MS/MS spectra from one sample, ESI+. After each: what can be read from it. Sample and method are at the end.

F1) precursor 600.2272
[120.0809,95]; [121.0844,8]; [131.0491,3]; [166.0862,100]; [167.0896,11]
Low-mass fragments fit 120.0809 C8H10N+. Commonly read as 120.0809 (phenylalanine immonium), though other structures fit. tR 0.6 min.

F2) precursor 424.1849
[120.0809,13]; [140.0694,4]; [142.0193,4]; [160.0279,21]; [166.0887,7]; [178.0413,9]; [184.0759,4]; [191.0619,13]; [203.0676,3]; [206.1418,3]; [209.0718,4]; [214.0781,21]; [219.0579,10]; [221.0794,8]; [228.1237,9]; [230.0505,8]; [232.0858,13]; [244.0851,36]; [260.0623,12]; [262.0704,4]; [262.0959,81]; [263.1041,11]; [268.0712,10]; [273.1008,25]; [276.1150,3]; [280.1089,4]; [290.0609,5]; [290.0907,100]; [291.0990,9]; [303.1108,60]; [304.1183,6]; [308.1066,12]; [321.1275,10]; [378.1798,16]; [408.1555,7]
Precursor loses CH2O2 to 378.1798. Low-mass fragments fit 120.0809 C8H10N+. tR 0.7 min.

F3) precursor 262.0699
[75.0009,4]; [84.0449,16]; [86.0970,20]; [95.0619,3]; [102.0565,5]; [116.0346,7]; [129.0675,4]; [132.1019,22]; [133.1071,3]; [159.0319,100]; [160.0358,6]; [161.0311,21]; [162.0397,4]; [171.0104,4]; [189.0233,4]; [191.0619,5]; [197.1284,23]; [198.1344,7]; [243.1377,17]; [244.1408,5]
Reads as metal adduct ion. Confidence 0.51. tR 0.7 min.

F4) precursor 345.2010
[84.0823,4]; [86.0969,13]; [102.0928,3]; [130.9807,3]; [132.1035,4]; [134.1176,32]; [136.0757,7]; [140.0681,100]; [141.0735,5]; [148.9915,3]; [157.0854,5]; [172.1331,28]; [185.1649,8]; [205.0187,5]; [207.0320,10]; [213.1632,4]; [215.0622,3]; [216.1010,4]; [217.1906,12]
Low-mass fragments fit 172.1331 C9H18NO2+, 136.0757 C8H10NO+, 134.1176 C6H16NO2+, 86.0969 C5H12N+. tR 0.7 min.

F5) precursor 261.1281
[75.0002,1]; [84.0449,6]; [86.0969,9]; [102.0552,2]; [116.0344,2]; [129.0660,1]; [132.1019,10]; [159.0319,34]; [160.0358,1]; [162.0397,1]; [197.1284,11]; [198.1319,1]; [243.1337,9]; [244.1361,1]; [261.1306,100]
Low-mass fragments fit 132.1019 C6H14NO2+, 102.0552 C4H8NO2+, 86.0969 C5H12N+, 84.0449 C4H6NO+. Commonly read as 86.0969 (leucine or isoleucine immonium), 84.0449 (glutamate or glutamine fragment), though other structures fit. tR 0.7 min.

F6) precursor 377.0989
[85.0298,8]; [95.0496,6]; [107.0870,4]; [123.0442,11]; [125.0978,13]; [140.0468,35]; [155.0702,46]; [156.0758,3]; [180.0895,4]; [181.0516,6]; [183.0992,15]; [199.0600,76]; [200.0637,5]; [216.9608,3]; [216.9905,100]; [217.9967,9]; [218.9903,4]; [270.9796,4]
Low-mass fragments fit 155.0702 C8H11O3+, 123.0442 C7H7O2+, 95.0496 C6H7O+. tR 1.0 min.

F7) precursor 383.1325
[97.0661,2]; [120.9629,1]; [140.0682,15]; [141.0909,1] C8H13O2+; [181.0855,5] C10H13O3+; [184.0764,1]; [184.1720,1]; [185.0446,9] C8H9O5+; [213.0227,1]; [220.0705,11] C10H13NaO4+•; [221.0779,15] C10H14NaO4+; [225.1132,6] C12H17O4+; [229.0187,2]; [231.0335,2]; [232.1101,1]; [246.9982,1]; [252.0764,2]; [265.0093,4]; [266.7147,1]; [305.1608,5]; [360.0855,2]; [383.1314,100] precursor
Best ion formula, uncertain: C16H24NaO9+. Confidence 0.76. tR 1.2 min.

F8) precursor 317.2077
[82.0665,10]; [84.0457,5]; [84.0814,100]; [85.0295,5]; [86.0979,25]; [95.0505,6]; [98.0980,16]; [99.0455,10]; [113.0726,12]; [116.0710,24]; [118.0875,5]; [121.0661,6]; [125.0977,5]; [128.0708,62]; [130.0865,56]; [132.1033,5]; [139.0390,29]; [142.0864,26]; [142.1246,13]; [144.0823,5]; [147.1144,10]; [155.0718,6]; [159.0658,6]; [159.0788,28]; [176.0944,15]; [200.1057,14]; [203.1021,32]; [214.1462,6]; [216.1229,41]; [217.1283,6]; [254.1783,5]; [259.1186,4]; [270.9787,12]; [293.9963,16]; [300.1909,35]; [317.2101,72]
Low-mass fragments fit 159.0658 C7H11O4+, 142.0864 C7H12NO2+, 139.0390 C7H7O3+, 130.0865 C6H12NO2+, 128.0708 C6H10NO2+, 116.0710 C5H10NO2+, 84.0814 C5H10N+. Commonly read as 84.0814 (lysine or pipecolate immonium), though other structures fit. tR 1.3 min.

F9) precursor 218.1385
[81.0711,4]; [86.0614,4]; [87.0448,5] C4H7O2+; [93.0714,4]; [95.0869,5]; [97.0662,4]; [99.0455,27]; [111.0819,3]; [119.0874,3]; [123.0821,7]; [125.0614,4]; [127.0770,5]; [137.0962,5] C9H13O+; [141.0928,4]; [147.0824,4]; [155.1066,15] C9H15O2+; [165.0911,21] C10H13O2+; [166.0967,4]; [172.1355,3]; [183.1015,100] C10H15O3+; [184.1049,13]; [194.9435,25]; [195.9460,4]; [196.9436,4]; [200.1309,5]
Ion C10H20NO4+, likely [M+NH4]+ of C10H16O4; structure open. This scan alone may not settle the call. Confidence 0.92. tR 1.4 min.
Possible structures for C10H16O4 [M+NH4]+ (probability): 6,9-dioxo-decanoic acid, CC(=O)CCC(=O)CCCCC(=O)O (0.21); something else (0.79)

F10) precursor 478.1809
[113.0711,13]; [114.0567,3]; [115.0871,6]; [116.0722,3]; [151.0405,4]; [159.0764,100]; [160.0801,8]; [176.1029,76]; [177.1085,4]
Low-mass fragments fit 159.0764 C6H11N2O3+, 115.0871 C5H11N2O+, 113.0711 C5H9N2O+. tR 1.4 min.

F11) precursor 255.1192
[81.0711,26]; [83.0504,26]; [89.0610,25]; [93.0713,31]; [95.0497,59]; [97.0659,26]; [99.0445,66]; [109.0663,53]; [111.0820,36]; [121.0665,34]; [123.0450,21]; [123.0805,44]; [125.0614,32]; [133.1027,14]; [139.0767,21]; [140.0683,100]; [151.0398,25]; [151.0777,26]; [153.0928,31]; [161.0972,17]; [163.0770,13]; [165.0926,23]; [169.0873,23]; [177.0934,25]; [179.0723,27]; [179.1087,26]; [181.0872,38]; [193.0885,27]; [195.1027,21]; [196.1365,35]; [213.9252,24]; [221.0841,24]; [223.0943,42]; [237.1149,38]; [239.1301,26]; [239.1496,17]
Precursor loses CH4O to 223.0943. Low-mass fragments fit 99.0445 C5H7O2+. tR 1.4 min.

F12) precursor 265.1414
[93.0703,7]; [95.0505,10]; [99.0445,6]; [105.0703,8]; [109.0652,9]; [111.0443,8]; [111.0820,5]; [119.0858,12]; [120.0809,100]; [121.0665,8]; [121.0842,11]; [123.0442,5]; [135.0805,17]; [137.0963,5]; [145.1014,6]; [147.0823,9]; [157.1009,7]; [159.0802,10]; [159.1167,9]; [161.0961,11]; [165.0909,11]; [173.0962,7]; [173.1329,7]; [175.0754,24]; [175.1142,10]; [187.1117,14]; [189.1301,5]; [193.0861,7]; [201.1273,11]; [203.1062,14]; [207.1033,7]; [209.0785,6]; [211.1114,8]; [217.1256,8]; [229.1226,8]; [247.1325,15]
Low-mass fragments fit 159.1167 C12H15+, 157.1009 C12H13+, 137.0963 C9H13O+, 120.0809 C8H10N+, 111.0443 C6H7O2+, 109.0652 C7H9O+, 99.0445 C5H7O2+, 93.0703 C7H9+. Commonly read as 120.0809 (phenylalanine immonium), though other structures fit. tR 1.5 min.

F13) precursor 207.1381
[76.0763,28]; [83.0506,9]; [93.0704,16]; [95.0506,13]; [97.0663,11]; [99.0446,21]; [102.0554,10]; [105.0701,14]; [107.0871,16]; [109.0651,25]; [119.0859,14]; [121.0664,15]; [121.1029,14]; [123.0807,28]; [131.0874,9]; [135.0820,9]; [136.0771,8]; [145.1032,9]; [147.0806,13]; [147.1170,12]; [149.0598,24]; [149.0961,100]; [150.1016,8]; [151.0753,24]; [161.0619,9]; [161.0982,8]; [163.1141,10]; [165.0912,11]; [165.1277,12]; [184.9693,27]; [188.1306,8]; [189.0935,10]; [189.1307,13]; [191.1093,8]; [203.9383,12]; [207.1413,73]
Precursor loses C2H2O to 165.1277, C3H6 to 165.0912, C4H8 to 151.0753, C2H4O2 to 147.1170. Low-mass fragments fit 165.1277 C11H17O+, 149.0961 C10H13O+, 147.1170 C11H15+, 123.0807 C8H11O+, 119.0859 C9H11+, 109.0651 C7H9O+, 105.0701 C8H9+, 99.0446 C5H7O2+, 93.0704 C7H9+. tR 1.5 min.

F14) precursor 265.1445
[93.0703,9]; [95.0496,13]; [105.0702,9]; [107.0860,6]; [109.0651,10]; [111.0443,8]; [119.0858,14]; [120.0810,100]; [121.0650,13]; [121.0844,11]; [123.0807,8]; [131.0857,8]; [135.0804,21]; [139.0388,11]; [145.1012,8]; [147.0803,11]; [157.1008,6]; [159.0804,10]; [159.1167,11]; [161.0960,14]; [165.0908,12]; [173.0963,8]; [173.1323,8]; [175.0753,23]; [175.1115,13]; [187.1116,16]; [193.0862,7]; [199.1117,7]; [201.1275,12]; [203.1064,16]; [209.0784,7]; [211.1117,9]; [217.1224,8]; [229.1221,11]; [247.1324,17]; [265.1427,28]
Precursor loses C6H10O4 to 119.0858. Low-mass fragments fit 173.1323 C13H17+, 159.1167 C12H15+, 157.1008 C12H13+, 145.1012 C11H13+, 139.0388 C7H7O3+, 135.0804 C9H11O+, 131.0857 C10H11+, 123.0807 C8H11O+, 121.0650 C8H9O+, 120.0810 C8H10N+, 119.0858 C9H11+, 111.0443 C6H7O2+, 109.0651 C7H9O+, 107.0860 C8H11+, 105.0702 C8H9+, 95.0496 C6H7O+, 93.0703 C7H9+. Commonly read as 120.0810 (phenylalanine immonium), though other structures fit. tR 1.6 min.

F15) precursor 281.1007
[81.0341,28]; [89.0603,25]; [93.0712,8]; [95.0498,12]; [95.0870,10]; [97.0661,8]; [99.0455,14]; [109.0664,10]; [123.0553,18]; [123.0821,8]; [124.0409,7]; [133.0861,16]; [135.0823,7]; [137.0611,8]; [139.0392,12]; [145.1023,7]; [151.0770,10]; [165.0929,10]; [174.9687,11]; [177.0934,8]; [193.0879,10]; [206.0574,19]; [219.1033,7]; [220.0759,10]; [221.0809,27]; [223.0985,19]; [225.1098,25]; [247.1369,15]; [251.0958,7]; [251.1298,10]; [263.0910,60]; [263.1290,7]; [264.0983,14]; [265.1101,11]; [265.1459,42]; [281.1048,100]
Best ion formula, uncertain: C14H17O6+. This scan alone may not settle the call. tR 1.7 min.

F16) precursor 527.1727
[86.0975,1]; [123.0814,1] C8H11O+; [140.0682,8]; [149.0246,1]; [169.0491,1] C8H9O4+; [181.0511,1]; [185.0418,2] C6H10NaO5+; [189.0541,1] C11H9O3+; [207.1397,1]; [211.0755,3] C14H11O2+; [212.0802,1]; [220.0707,6] C10H13NaO4+•; [221.0776,5]; [253.0891,1]; [267.0862,2] C13H15O6+; [267.1246,3]; [269.0653,1] C12H13O7+; [269.1401,1]; [281.1401,1]; [283.1220,1]; [283.1508,6] C13H24NaO5+; [284.1595,1]; [311.1316,2]; [329.0841,11] C12H18NaO9+; [330.0931,2]; [383.1307,5] C16H24NaO9+; [384.1409,1] C18H24O9+•; [393.2094,2]; [406.1791,1]; [425.1523,2]; [465.1732,12] C21H30NaO10+; [466.1772,3]; [467.1509,6]; [468.1652,2]; [509.1679,1]; [527.1733,100] precursor
Ion C22H32NaO13+, likely [M+Na]+ of C22H32O13; structure open. Confidence 0.77. tR 2.0 min.
Possible structures for C22H32O13 [M+Na]+ (probability): COc1cc(CC(O)CO)ccc1OC1OC(COC(=O)CC(C)(O)CC(=O)O)C(O)C(O)C1O (in silico) (0.10); something else (0.90)

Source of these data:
Source: Homo sapiens
MS platform: Q Exactive
Preparation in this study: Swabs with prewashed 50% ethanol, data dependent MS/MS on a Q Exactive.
Extract: 50% ethanol swab
Material: skin or object surface swab
Dataset: MS Group 4 Person 4.1 through 4.4
Accession: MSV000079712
